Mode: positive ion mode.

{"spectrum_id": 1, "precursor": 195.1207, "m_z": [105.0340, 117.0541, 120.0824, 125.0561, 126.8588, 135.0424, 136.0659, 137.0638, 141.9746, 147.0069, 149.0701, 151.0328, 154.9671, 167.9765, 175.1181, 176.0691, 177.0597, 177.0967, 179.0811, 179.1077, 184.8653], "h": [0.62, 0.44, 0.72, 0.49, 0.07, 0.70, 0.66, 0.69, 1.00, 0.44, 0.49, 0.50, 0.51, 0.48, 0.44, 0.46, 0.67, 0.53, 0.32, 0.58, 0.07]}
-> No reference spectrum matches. No confident formula. Observed at 1.3 min.

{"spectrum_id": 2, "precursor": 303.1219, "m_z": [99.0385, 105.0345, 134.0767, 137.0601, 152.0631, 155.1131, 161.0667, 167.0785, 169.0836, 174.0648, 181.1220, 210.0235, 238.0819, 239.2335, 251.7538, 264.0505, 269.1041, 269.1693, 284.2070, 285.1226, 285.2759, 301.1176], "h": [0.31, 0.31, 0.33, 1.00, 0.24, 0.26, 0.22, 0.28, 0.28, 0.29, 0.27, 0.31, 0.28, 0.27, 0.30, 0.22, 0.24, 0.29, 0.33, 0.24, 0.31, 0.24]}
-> Ion formula probably C17H19O5+. This scan alone may not settle the call. Much of the strong signal is not assigned to this ion. Observed at 1.3 min.

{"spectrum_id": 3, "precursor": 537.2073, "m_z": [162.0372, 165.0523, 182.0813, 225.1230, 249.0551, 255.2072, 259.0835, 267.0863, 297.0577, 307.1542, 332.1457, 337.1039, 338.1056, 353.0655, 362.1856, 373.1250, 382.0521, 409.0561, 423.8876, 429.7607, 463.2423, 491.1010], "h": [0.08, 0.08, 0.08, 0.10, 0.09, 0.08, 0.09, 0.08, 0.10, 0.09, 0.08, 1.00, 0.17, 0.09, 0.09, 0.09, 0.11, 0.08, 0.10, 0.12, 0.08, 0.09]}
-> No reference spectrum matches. Tentative formulas, best first: C20H33N4O13+ (78% of fragment height); C29H33N2O6S+ (86% of fragment height). Observed at 1.9 min.

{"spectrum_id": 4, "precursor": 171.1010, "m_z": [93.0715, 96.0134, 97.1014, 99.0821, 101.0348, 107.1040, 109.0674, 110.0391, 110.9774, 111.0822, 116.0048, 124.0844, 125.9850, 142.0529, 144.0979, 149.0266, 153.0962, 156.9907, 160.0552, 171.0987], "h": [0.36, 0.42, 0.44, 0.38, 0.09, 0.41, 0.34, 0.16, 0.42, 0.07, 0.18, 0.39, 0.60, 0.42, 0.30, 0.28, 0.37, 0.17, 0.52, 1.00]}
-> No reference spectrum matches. No confident formula. Neutral losses: C2H2O3 to 97.1014. Fragments with one fitting formula: 97.1014 C7H13+. Observed at 1.9 min.

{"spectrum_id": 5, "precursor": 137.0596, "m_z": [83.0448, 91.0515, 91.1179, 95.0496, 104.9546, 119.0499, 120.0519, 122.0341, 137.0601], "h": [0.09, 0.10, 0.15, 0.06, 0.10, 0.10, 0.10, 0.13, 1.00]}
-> Ion formula probably C8H9O2+. Observed at 2.0 min.

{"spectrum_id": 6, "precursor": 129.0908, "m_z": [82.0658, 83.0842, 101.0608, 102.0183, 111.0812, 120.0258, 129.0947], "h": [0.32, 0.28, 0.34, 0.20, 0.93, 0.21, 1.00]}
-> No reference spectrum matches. No confident formula. Neutral losses: H2O to 111.0812, CH2O2 to 83.0842. Observed at 2.0 min.

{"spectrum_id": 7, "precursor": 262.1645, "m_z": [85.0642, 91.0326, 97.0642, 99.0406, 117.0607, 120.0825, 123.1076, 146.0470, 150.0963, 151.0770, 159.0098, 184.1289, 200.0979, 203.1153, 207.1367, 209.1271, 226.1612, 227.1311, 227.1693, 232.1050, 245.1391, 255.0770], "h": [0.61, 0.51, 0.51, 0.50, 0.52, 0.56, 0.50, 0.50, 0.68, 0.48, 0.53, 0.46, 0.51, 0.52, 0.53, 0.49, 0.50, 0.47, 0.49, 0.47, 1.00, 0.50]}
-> Ion formula probably C12H24NO5+. This scan alone may not settle the call. Much of the strong signal is not assigned to this ion. Observed at 2.2 min.

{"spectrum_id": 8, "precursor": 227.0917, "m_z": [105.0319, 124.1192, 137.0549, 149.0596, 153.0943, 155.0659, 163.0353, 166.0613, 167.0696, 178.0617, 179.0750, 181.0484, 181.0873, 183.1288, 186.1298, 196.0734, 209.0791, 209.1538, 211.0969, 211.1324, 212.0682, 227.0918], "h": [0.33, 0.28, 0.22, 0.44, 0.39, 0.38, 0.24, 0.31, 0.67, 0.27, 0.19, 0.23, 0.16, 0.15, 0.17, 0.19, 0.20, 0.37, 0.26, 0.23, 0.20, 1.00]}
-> Composition C11H15O5+; not identified further. This scan alone may not settle the call. Observed at 2.2 min.

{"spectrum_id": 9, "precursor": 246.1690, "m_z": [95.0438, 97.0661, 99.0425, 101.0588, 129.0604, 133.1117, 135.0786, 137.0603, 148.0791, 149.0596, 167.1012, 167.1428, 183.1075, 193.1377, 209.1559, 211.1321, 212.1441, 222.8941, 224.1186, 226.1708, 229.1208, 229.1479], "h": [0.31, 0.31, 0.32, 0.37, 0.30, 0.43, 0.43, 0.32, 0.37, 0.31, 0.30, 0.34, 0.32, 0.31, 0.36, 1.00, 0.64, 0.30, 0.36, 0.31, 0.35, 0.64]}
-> Ion formula probably C12H24NO4+. This scan alone may not settle the call. Much of the strong signal is not assigned to this ion. Observed at 2.3 min.

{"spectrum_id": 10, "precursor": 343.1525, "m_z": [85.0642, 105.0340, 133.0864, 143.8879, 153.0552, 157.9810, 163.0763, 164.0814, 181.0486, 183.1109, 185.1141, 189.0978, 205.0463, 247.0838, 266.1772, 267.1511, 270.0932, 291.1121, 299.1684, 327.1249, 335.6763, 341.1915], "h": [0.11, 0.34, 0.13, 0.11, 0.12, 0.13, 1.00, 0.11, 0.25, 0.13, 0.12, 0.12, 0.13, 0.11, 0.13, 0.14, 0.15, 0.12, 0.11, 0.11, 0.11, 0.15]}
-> Composition C20H23O5+; not identified further. This scan alone may not settle the call. Observed at 2.4 min.

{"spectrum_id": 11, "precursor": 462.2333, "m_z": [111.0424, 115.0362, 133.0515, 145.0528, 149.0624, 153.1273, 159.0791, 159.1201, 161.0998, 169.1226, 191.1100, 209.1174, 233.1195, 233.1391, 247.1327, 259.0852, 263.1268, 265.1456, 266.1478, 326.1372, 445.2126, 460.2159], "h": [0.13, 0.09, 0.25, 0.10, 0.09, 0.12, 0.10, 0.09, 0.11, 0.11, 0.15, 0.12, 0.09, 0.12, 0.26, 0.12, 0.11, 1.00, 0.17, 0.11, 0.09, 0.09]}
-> Ion formula probably C21H36NO10+. This ion alone may not settle the call. Confidence 0.73. Observed at 2.5 min.
Annotated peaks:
133.0515 = C5H9O4+
149.0624 = C9H9O2+
153.1273 = C10H17O+
169.1226 = C10H17O2+
191.1100 = C12H15O2+
209.1174 = C12H17O3+
233.1195 = C14H17O3+
233.1391 = C11H21O5+
247.1327 = C15H19O3+
259.0852 = C11H15O7+
265.1456 = C15H21O4+
445.2126 = C21H33O10+

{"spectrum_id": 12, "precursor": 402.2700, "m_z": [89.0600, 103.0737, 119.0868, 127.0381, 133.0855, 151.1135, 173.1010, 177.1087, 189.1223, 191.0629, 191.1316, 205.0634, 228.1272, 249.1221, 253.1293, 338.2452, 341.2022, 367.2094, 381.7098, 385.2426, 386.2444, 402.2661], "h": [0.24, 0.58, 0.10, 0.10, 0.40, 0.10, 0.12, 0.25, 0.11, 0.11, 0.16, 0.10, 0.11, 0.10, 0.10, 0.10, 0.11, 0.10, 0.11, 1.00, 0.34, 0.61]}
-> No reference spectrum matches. No confident formula. Neutral losses: NH3 to 385.2426. Fragments with one fitting formula: 119.0868 C9H11+, 89.0600 C4H9O2+. Often a marker: 89.0600 (polyethylene glycol unit); isomers are possible. Observed at 2.7 min.

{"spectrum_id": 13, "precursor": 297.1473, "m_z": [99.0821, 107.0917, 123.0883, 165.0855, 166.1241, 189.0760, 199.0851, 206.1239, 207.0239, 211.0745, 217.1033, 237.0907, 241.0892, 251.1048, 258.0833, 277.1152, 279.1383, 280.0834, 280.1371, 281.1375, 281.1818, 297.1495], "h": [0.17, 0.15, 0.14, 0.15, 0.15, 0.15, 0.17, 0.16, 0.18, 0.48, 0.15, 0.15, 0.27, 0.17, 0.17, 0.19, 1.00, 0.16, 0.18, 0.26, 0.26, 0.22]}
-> Ion formula probably C19H21O3+. This scan alone may not settle the call. Much of the strong signal is not assigned to this ion. Observed at 2.7 min.

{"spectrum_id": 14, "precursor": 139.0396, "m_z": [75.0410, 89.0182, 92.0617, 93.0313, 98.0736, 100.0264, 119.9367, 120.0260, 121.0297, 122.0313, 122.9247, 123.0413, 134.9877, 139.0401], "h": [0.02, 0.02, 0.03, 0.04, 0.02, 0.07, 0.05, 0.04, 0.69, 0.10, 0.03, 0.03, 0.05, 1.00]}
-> Ion C7H7O3+, likely [M+H]+ of C7H6O3; structure open. Confidence 0.89. Observed at 2.9 min.
Ranked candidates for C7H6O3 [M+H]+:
Salicylic acid, O=C(O)c1ccccc1O 0.34
OCc1c(O)ccc2c1O2 0.06
6-hydroxy-5-oxocyclohexa-1,3-diene-1-carbaldehyde, O=CC1=CC=CC(=O)C1O 0.04
not listed 0.56
Annotated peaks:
121.0297 = C7H5O2+
139.0401 = C7H7O3+ (precursor)

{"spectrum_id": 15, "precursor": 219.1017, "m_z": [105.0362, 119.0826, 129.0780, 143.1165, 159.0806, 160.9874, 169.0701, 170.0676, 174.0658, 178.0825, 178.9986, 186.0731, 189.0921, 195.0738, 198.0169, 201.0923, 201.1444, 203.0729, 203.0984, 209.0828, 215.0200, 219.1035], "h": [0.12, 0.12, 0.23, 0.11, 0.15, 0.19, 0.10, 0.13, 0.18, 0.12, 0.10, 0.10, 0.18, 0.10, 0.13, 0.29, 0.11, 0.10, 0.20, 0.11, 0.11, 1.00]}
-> Ion formula probably C13H15O3+. This scan alone may not settle the call. Observed at 2.9 min.

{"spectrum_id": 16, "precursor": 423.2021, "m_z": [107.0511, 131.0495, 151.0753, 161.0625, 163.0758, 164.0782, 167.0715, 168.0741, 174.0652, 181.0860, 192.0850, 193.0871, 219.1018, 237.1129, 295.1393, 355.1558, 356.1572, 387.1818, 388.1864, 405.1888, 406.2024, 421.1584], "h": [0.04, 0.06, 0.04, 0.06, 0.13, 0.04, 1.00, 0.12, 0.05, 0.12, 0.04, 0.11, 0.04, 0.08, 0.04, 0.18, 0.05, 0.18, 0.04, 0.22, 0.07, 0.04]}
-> Tentatively 5,5'-Dimethoxysecoisolariciresinol, COc1cc(CC(CO)C(CO)Cc2cc(OC)c(O)c(OC)c2)cc(OC)c1O (C22H30O8, [M+H]+). Class: Dibenzylbutane lignans. Confidence 0.56. Observed at 3.0 min.
Ranked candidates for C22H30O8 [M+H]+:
5,5'-Dimethoxysecoisolariciresinol, COc1cc(CC(CO)C(CO)Cc2cc(OC)c(O)c(OC)c2)cc(OC)c1O 0.56
not listed 0.44
Annotated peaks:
107.0511 = C7H7O+
131.0495 = C9H7O+
161.0625 = C10H9O2+
163.0758 = C10H11O2+
167.0715 = C9H11O3+
181.0860 = C10H13O3+
193.0871 = C11H13O3+
237.1129 = C13H17O4+
355.1558 = C21H23O5+
387.1818 = C22H27O6+

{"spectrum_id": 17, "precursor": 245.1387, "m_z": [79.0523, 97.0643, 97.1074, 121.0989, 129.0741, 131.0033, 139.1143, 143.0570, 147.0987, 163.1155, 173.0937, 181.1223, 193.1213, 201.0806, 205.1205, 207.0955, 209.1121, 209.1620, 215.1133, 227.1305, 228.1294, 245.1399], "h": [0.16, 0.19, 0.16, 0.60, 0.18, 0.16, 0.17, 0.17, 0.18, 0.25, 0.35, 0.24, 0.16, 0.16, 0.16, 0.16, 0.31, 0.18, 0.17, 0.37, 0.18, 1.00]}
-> Ion formula probably C12H21O5+. This scan alone may not settle the call. Much of the strong signal is not assigned to this ion. Observed at 3.2 min.

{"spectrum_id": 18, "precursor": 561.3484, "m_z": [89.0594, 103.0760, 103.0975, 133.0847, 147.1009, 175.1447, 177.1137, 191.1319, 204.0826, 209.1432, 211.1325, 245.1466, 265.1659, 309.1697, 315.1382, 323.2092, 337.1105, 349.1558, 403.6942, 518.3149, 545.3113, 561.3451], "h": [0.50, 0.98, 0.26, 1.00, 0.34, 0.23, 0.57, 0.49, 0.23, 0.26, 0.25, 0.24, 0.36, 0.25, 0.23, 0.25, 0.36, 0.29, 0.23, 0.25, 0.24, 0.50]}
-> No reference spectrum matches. No confident formula. Fragments with one fitting formula: 103.0975 C3H11N4+, 89.0594 C4H9O2+. Often a marker: 89.0594 (polyethylene glycol unit); isomers are possible. Observed at 3.2 min.

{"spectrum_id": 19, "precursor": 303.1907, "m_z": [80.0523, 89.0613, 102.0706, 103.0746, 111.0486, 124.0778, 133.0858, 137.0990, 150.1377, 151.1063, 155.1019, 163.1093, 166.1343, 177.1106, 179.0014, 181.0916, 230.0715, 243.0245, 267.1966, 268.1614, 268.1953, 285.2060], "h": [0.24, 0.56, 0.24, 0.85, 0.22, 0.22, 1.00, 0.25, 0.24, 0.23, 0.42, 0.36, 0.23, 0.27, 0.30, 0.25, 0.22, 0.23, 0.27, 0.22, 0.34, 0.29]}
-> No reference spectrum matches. No confident formula. Fragments with one fitting formula: 89.0613 C4H9O2+. Often a marker: 89.0613 (polyethylene glycol unit); isomers are possible. Observed at 3.2 min.

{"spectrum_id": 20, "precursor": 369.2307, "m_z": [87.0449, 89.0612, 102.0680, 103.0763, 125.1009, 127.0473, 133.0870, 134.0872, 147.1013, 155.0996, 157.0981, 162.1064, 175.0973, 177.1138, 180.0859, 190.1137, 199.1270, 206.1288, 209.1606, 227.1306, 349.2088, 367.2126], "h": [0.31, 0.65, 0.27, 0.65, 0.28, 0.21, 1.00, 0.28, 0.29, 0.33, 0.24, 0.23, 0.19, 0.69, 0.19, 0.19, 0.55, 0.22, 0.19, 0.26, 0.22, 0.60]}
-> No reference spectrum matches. No confident formula. Fragments with one fitting formula: 89.0612 C4H9O2+, 87.0449 C4H7O2+. Often a marker: 89.0612 (polyethylene glycol unit); isomers are possible. Observed at 3.4 min.

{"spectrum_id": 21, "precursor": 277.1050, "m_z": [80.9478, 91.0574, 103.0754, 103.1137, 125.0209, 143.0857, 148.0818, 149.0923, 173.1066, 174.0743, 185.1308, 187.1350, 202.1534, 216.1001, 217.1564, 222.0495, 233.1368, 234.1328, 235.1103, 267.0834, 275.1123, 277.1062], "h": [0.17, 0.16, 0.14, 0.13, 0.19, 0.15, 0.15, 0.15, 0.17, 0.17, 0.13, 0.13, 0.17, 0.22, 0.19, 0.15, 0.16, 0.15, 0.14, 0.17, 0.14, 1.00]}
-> Ion formula probably C13H18NaO5+. This ion alone may not settle the call. Much of the strong signal is not assigned to this ion. Observed at 3.4 min.

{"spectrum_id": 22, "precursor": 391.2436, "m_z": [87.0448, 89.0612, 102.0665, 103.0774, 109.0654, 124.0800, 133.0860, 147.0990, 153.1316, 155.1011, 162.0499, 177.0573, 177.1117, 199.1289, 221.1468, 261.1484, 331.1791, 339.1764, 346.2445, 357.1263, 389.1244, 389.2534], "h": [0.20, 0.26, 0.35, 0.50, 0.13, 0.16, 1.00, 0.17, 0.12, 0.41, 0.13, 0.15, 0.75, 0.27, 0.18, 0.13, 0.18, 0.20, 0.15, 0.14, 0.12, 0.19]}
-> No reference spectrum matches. No confident formula. Fragments with one fitting formula: 89.0612 C4H9O2+, 87.0448 C4H7O2+. Often a marker: 89.0612 (polyethylene glycol unit); isomers are possible. Observed at 3.5 min.

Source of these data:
Organism: Homo sapiens
MS platform: maXis
Preparation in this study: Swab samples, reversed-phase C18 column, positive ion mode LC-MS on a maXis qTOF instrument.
Material: skin swab, head
Method: C18 column, positive mode, maXis
Dataset: Surferbiome Morocco
Repository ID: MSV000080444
